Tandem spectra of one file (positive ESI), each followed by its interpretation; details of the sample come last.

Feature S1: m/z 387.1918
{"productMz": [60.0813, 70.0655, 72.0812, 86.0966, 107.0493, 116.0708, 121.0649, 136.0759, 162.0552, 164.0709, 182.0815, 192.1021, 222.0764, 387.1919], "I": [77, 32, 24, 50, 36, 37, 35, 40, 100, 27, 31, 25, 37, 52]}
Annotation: Likely formula C21H27N2O5 ([M]+, ion C21H27N2O5+). Class: Carboxylic acids and derivatives. Estimated probability 0.89. RT 125 s.
Fragment ions: m/z 60.0813 C3H10N+ | m/z 70.0655 C4H8N+ | m/z 72.0812 C4H10N+ | m/z 86.0966 C5H12N+ | m/z 107.0493 C7H7O+ | m/z 116.0708 C5H10NO2+ | m/z 121.0649 C8H9O+ | m/z 136.0759 C8H10NO+ | m/z 162.0552 C9H8NO2+ | m/z 164.0709 C9H10NO2+ | m/z 182.0815 C9H12NO3+ | m/z 192.1021 C11H14NO2+ | m/z 222.0764 C11H12NO4+ | m/z 387.1919 C21H27N2O5+ (precursor)
Structure candidates for C21H27N2O5 [M]+, most likely first: C[N+](C)(C)C(Cc1ccc(O)cc1)C(=O)NC(Cc1ccc(O)cc1)C(=O)O (in silico) 0.22 | none of these 0.78

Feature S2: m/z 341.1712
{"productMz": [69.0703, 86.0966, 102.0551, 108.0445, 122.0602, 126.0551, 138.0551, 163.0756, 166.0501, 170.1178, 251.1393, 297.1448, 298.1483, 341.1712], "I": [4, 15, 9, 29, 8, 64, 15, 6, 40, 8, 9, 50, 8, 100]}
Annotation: Likely metal adduct ion. Estimated probability 0.56. RT 126 s.

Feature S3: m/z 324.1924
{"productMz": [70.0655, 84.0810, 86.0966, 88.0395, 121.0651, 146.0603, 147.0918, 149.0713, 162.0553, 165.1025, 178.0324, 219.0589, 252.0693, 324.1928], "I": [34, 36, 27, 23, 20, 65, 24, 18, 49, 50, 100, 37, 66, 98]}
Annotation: Ion formula probably C16H26N3O4+. This scan alone may not settle the call. Estimated probability 0.68. RT 127 s.
Fragment ions: m/z 70.0655 C4H8N+ | m/z 84.0810 C5H10N+ | m/z 86.0966 C5H12N+ | m/z 88.0395 C3H6NO2+ | m/z 121.0651 C8H9O+ | m/z 146.0603 C9H8NO+ | m/z 147.0918 C9H11N2+ | m/z 149.0713 C8H9N2O+ | m/z 162.0553 C9H8NO2+ | m/z 165.1025 C9H13N2O+ | m/z 324.1928 C16H26N3O4+ (precursor)

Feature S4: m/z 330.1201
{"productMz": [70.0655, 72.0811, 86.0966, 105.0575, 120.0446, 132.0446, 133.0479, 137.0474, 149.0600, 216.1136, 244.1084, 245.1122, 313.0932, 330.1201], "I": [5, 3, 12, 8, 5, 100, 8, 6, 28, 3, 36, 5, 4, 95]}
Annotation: Ion formula probably C15H16N5O4+. Estimated probability 0.70. RT 127 s.
Fragment ions: m/z 70.0655 C4H8N+ | m/z 120.0446 C7H6NO+ | m/z 132.0446 C8H6NO+ | m/z 149.0600 C9H9O2+ | m/z 244.1084 C13H14N3O2+ | m/z 330.1201 C15H16N5O4+ (precursor)

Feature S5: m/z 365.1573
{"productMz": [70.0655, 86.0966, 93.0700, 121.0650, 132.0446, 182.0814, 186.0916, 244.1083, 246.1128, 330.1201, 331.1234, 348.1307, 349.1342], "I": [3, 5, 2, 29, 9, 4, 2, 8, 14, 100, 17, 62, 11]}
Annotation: Ion formula C17H26NaO7+; adduct and structure open. This ion alone may not settle the call. RT 127 s.

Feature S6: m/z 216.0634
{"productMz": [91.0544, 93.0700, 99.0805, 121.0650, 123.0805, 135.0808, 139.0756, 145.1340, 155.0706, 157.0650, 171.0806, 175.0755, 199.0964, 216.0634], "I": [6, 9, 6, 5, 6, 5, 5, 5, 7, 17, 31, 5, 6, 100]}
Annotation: Ion formula C10H11NNaO3+; adduct and structure open. This ion alone may not settle the call. RT 128 s.

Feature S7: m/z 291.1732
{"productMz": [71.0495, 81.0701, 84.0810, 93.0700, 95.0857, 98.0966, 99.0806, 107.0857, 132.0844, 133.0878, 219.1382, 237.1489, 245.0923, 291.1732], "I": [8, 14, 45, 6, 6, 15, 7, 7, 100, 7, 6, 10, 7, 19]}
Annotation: Likely formula C13H26N2O3S ([M+H]+, ion C13H27N2O3S+). This scan alone may not settle the call. Estimated probability 0.81. RT 128 s.
Fragment ions: m/z 71.0495 C4H7O+ | m/z 81.0701 C6H9+ | m/z 84.0810 C5H10N+ | m/z 93.0700 C7H9+ | m/z 95.0857 C7H11+ | m/z 98.0966 C6H12N+ | m/z 99.0806 C6H11O+ | m/z 107.0857 C8H11+ | m/z 132.0844 C6H14NS+ | m/z 291.1732 C13H27N2O3S+ (precursor)

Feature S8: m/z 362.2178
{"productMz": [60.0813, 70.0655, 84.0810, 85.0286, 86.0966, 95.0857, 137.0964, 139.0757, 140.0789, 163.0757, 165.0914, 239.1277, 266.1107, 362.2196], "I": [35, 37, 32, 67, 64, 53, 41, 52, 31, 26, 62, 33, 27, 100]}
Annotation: Likely the lipid CAR 10:1;O3 (C17H31NO7, [M+H]+). Estimated probability 0.83. RT 129 s.
Fragment ions: m/z 60.0813 C3H10N+ | m/z 70.0655 C4H8N+ | m/z 84.0810 C5H10N+ | m/z 85.0286 C4H5O2+ | m/z 86.0966 C5H12N+ | m/z 95.0857 C7H11+ | m/z 137.0964 C9H13O+ | m/z 139.0757 C8H11O2+ | m/z 163.0757 C10H11O2+ | m/z 165.0914 C10H13O2+ | m/z 362.2196 C17H32NO7+ (precursor)

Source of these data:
Species: Mus musculus
Acquired on: Q Exactive
Material: feces
Method: C18 positive mode DDA Q Exactive
Project: Maternal Infant Mouse Antibiotics
Accession: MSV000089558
